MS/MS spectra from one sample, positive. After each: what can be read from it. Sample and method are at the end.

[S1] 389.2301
389.231 100 C21H34NaO5+ precursor
81.070 12 C6H9+
371.181 12
119.086 11 C9H11+
371.227 10
105.070 10 C8H9+
93.070 10 C7H9+
95.086 10 C7H11+
123.080 9 C8H11O+
109.065 9 C7H9O+
95.049 9 C6H7O+
145.101 9
159.081 9 C11H11O+
157.101 9 C12H13+
C21H34NaO5+; most likely C21H34O5 as [M+Na]+. No structure assigned. Another ion of the same compound would help confirm this. (p = 0.88). Eluted at 8.4 min.

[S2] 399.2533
173.096 100 C12H13O+
381.244 91
145.101 75
95.049 74 C6H7O+
119.086 69 C9H11+
133.101 57
161.096 53 C11H13O+
105.070 52 C8H9+
109.065 49 C7H9O+
147.081 48 C10H11O+
131.086 46
93.070 42 C7H9+
81.070 42 C6H9+
107.086 42 C8H11+
C25H35O4+; most likely C25H34O4 as [M+H]+. No structure assigned. Class: Prenol lipids. (p = 0.75). Eluted at 9.1 min.

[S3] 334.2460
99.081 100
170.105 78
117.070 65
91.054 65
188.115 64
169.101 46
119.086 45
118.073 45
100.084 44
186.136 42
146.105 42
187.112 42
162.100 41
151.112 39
Tentatively the lipid FA 20:5;O methyl ester (C21H32O3, [M+H]+). What was isolated is the M+1 isotope of that ion. (p = 0.76). Eluted at 10.8 min.

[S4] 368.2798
219.138 100
187.112 91 C13H15O+
145.101 77
169.101 60 C13H13+
99.081 50 C6H11O+
159.117 40 C12H15+
301.216 34 C20H29O2+
131.086 29
185.133 28 C14H17+
143.086 26 C11H11+
133.101 26
141.127 25 C9H17O+
283.206 24 C20H27O+
117.070 22 C9H9+
Composition C21H38NO4+; not identified further. Another ion of the same compound would help confirm this. (p = 0.92). Eluted at 10.2 min.

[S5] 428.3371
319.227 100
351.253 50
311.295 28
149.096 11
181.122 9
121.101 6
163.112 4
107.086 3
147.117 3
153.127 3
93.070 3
Formula candidates: C24H46NO5+, score 0.65. If C24H46NO5+: fragment formulas: 351.253 C21H35O4+, 311.295 C20H39O2+, 181.122 C11H17O2+, 149.096 C10H13O+. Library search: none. Eluted at 10.5 min.

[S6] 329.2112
98.984 100
81.070 17 C6H9+
329.212 15 C21H29O3+ precursor
131.086 15
149.096 14 C10H13O+
149.060 14 C9H9O2+
161.096 13 C11H13O+
79.054 12 C6H7+
109.065 11 C7H9O+
174.992 11
107.086 10 C8H11+
93.070 10 C7H9+
119.086 10 C9H11+
159.081 10 C11H11O+
Best ion formula, uncertain: C21H29O3+. (p = 0.87). Eluted at 9.2 min.
Possible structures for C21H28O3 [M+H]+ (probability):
Segesterone, C=C1CC2C3CCC4=CC(=O)CCC4C3CCC2(C)C1(O)C(C)=O 0.07
COC(=O)C1=CC=CC2C1(C)CCC(C)C2(C)CCc1ccoc1 0.05
none of these 0.88

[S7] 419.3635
147.113 100 C6H15N2O2+
215.176 72 C11H23N2O2+
81.070 40 C6H9+
114.091 39 C6H12NO+
130.086 18 C6H12NO2+
419.363 15 C26H47N2O2+ precursor
95.086 13 C7H11+
88.076 13 C4H10NO+
197.165 11 C11H21N2O+
121.101 9
107.086 8 C8H11+
351.301 8 C21H39N2O2+
93.070 7 C7H9+
112.076 7 C6H10NO+
C26H47N2O2+; most likely C26H46N2O2 as [M+H]+. No structure assigned. (p = 0.85). Eluted at 9.3 min.

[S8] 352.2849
335.295 100
95.086 99 C7H11+
81.070 85 C6H9+
171.117 74 C13H15+
189.128 49 C13H17O+
109.101 48 C8H13+
147.117 42 C11H15+
145.101 37
285.222 36 C20H29O+
105.070 35 C8H9+
93.070 32 C7H9+
131.086 31
303.232 29 C20H31O2+
119.086 28 C9H11+
Best ion formula, uncertain: C21H38NO3+. (p = 0.84). Eluted at 10.9 min.

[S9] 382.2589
149.096 100 C10H13O+
347.185 56
97.065 50 C6H9O+
93.070 43 C7H9+
131.086 40
107.086 39 C8H11+
365.196 39
333.170 38
145.101 37
109.065 37 C7H9O+
117.070 36 C9H9+
81.070 36 C6H9+
315.196 36 C20H27O3+
91.054 32 C7H7+
C21H36NO5+; most likely C21H32O5 as [M+NH4]+. No structure assigned. (p = 0.89). Eluted at 8.6 min.

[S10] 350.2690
145.101 100
131.086 83
211.148 78
133.101 58
119.086 58 C9H11+
151.097 57
332.267 55
261.185 54 C17H25O2+
81.070 54 C6H9+
93.070 52 C7H9+
229.159 51
185.133 49 C14H17+
105.070 45 C8H9+
95.086 44 C7H11+
Best ion formula, uncertain: C21H36NO3+. (p = 0.82). Eluted at 10.7 min.

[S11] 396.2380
149.060 100 C9H9O2+
329.175 84 C20H25O4+
205.086 77 C12H13O3+
217.122 65 C14H17O2+
129.055 46 C6H9O3+
121.065 38 C8H9O+
95.049 32 C6H7O+
107.049 28 C7H7O+
101.060 26 C5H9O2+
161.096 26 C11H13O+
181.086 22 C10H13O3+
247.097 21
361.201 19 C21H29O5+
237.112 13 C13H17O4+
C21H34NO6+; most likely C21H30O6 as [M+NH4]+. No structure assigned. (p = 0.85). Eluted at 9.3 min.

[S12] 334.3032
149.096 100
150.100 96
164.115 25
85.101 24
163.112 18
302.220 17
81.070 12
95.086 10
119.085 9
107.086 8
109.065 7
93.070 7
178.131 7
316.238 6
Best ion formula, uncertain: C19H41O4+. What was isolated is the M+1 isotope of that ion. Eluted at 11.0 min.

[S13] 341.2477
341.247 100 C23H33O2+ precursor
131.086 51
91.054 51 C7H7+
117.070 51 C9H9+
143.086 47 C11H11+
93.070 45 C7H9+
171.117 44 C13H15+
105.070 42 C8H9+
159.117 42 C12H15+
119.086 41 C9H11+
133.101 39
145.101 39
129.070 38 C10H9+
81.070 36 C6H9+
Tentatively the lipid FA 22:6;O methyl ester (C23H34O3, [M+H-H2O]+). (p = 0.57). Eluted at 10.7 min.

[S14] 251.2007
251.201 100 C16H27O2+ precursor
145.101 68
125.096 53 C8H13O+
187.112 51
93.070 47 C7H9+
81.070 44 C6H9+
169.101 42
159.117 40
79.054 38 C6H7+
95.086 36 C7H11+
121.101 36
219.138 34
109.101 34 C8H13+
107.086 31 C8H11+
Composition C16H27O2+; not identified further. (p = 0.99). Eluted at 10.7 min.
Possible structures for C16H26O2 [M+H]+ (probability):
Sclareolide, CC1(C)CCCC2(C)C1CCC1(C)OC(=O)CC12 0.10
COC1(C)CCC(C(C)C)C2C=C(C)C(=O)CC21 0.07
none of these 0.83

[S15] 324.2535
292.199 100
324.254 65 C19H34NO3+ precursor
250.189 26
95.086 21 C7H11+
292.228 21 C18H30NO2+
81.070 19 C6H9+
176.107 16 C11H14NO+
109.101 16 C8H13+
123.081 15 C8H11O+
264.204 15
296.231 13
248.201 12 C16H26NO+
111.044 12 C6H7O2+
274.217 12 C18H28NO+
Composition C19H34NO3+; not identified further. (p = 0.99). Eluted at 10.8 min.

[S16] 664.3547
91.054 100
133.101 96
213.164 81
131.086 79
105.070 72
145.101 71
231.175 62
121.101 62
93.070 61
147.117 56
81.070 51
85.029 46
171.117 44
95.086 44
Formula candidates: C31H54NO14+, score 0.83. If C31H54NO14+: fragments: 231.175 C16H23O+, 213.164 C16H21+, 171.117 C13H15+, 147.117 C11H15+, 105.070 C8H9+, 95.086 C7H11+, 93.070 C7H9+, 91.054 C7H7+, 85.029 C4H5O2+, 81.070 C6H9+. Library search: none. Eluted at 8.2 min.

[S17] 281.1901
281.189 100 C20H25O+ precursor
249.185 48
119.086 48 C9H11+
133.101 36
203.180 28
263.180 27 C20H23+
209.133 25 C16H17+
123.080 23 C8H11O+
95.086 22 C7H11+
105.070 21 C8H9+
121.101 18
91.054 18 C7H7+
81.070 18 C6H9+
107.086 17 C8H11+
Composition C20H25O+; not identified further. (p = 1.00). Eluted at 10.6 min.

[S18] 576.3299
104.107 100 C5H14NO+
184.074 88 C5H15NO4P+
86.097 26 C5H12N+
517.257 24 C25H42O9P+
393.264 17 C23H37O5+
319.227 8 C20H31O3+
125.000 7 C2H6O4P+
337.238 5 C20H33O4+
558.321 4
132.102 3
C28H51NO9P+; most likely C28H50NO9P as [M+H]+. No structure assigned. (p = 0.93). Eluted at 9.1 min.

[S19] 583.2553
539.266 100 C32H35N4O4+
583.253 40 C33H35N4O6+ precursor
503.244 11
495.274 7
451.214 6 C28H27N4O2+
93.070 6 C7H9+
145.101 5
521.251 5
269.129 5 C16H17N2O2+
133.101 5
565.245 5 C33H33N4O5+
477.267 5
95.086 5 C7H11+
109.102 5 C8H13+
Best ion formula, uncertain: C33H35N4O6+. (p = 0.65). Eluted at 10.4 min.

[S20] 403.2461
403.247 100 C22H36NaO5+ precursor
133.101 57
95.086 51 C7H11+
169.086 28 C9H13O3+
161.133 25 C12H17+
137.096 23 C9H13O+
109.101 19 C8H13+
105.070 19 C8H9+
151.076 17 C9H11O2+
119.086 17 C9H11+
107.086 17 C8H11+
149.096 15 C10H13O+
79.055 14 C6H7+
131.086 14
C22H36NaO5+; most likely C22H36O5 as [M+Na]+. No structure assigned. Another ion of the same compound would help confirm this. (p = 0.90). Eluted at 9.4 min.

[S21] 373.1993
373.200 100 C20H30NaO5+ precursor
109.065 11 C7H9O+
81.070 11 C6H9+
107.086 10 C8H11+
355.190 10
119.086 9 C9H11+
135.081 9
93.070 8 C7H9+
105.070 8 C8H9+
95.086 7 C7H11+
133.101 7
121.101 7
159.081 7 C11H11O+
95.049 7 C6H7O+
Best ion formula, uncertain: C20H30NaO5+. Another ion of the same compound would help confirm this. (p = 0.66). Eluted at 8.3 min.

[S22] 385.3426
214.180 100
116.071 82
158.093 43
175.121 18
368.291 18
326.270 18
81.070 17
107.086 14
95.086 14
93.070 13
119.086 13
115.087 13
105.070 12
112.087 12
Mass differences fit C3H9N to 326.270. Small ions: 158.093 C6H12N3O2+, 119.086 C9H11+, 116.071 C5H10NO2+, 115.087 C5H11N2O+, 112.087 C5H10N3+, 107.086 C8H11+, 105.070 C8H9+, 95.086 C7H11+, 93.070 C7H9+, 81.070 C6H9+. No formula scored well. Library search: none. Eluted at 9.1 min.

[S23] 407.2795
371.220 100
201.128 54 C14H17O+
109.101 40 C8H13+
159.117 34 C12H15+
81.070 33 C6H9+
95.049 33 C6H7O+
107.049 33 C7H7O+
93.070 32 C7H9+
107.086 30 C8H11+
117.070 30 C9H9+
145.101 28
131.086 27
91.054 25 C7H7+
135.081 25
C24H39O5+; most likely C24H38O5 as [M+H]+. No structure assigned. (p = 0.84). Eluted at 10.1 min.

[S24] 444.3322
149.096 100 C10H13O+
363.253 79 C22H35O4+
395.280 55 C23H39O5+
151.112 22 C10H15O+
337.238 21
133.101 18
179.107 15 C11H15O2+
311.295 12 C20H39O2+
215.164 11 C12H23O3+
331.227 10 C21H31O3+
335.222 8
91.054 6 C7H7+
95.086 6 C7H11+
183.138 6 C11H19O2+
C24H46NO6+; most likely C24H42O6 as [M+NH4]+. No structure assigned. (p = 0.85). Eluted at 10.8 min.

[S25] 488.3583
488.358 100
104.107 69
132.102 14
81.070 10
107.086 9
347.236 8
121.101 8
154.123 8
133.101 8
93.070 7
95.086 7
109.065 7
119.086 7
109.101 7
Formula candidates: C26H50NO7+, score 0.82. If C26H50NO7+: assigned ions: 154.123 C9H16NO+, 119.086 C9H11+, 109.101 C8H13+, 109.065 C7H9O+, 107.086 C8H11+, 95.086 C7H11+, 93.070 C7H9+, 81.070 C6H9+. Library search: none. Eluted at 9.7 min.

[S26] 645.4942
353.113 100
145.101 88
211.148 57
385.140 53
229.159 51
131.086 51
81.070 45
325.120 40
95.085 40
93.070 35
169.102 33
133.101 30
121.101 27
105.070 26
Small ions: 169.102 C13H13+, 105.070 C8H9+, 95.085 C7H11+, 93.070 C7H9+, 81.070 C6H9+. No formula scored well. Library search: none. Eluted at 8.4 min.

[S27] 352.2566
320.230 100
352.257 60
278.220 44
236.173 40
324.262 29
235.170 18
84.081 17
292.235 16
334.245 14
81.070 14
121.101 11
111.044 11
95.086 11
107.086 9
Mass differences fit H2O to 334.245, CO to 324.262, CH4O to 320.230, C2H4O2 to 292.235. Small ions: 111.044 C6H7O2+, 107.086 C8H11+, 95.086 C7H11+, 84.081 C5H10N+, 81.070 C6H9+. Commonly read as 84.081 (lysine or pipecolate immonium), though other structures fit. No formula scored well. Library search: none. Eluted at 11.1 min.

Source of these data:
Source given for the study: Ocean Environmental Samples
MS platform: Q Exactive
Method: Q Exactive
Setting: ocean, CCE P2107 cruise
Dataset: 220420 CCEP2107JA EnvMetabOrbi
